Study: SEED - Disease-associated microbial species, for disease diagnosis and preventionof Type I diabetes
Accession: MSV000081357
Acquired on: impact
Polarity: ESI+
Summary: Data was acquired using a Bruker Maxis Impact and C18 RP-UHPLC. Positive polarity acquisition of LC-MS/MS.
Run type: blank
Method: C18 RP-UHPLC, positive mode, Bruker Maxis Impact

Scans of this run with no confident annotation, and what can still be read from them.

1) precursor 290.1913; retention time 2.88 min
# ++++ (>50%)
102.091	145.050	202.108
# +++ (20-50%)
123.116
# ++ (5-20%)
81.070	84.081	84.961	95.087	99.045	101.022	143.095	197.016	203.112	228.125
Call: No formula scored well. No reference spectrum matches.

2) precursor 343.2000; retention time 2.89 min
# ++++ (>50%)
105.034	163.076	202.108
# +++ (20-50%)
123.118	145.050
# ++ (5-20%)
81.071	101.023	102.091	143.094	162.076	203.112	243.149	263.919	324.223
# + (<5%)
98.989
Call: Ion formula probably C18H28N2NaO3+. Another ion of the same compound would help confirm this. Confidence 0.68.
Peaks: 81.071: C6H9+; 101.023: C4H5O3+; 102.091: C5H12NO+; 105.034: C7H5O+; 123.118: C9H15+; 163.076: C10H11O2+

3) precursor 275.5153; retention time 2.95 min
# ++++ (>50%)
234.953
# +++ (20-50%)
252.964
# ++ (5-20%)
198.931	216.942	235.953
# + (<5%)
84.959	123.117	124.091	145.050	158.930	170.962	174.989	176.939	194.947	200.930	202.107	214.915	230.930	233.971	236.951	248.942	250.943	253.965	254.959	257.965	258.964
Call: Likely inorganic or metal-containing ion. Confidence 0.80.
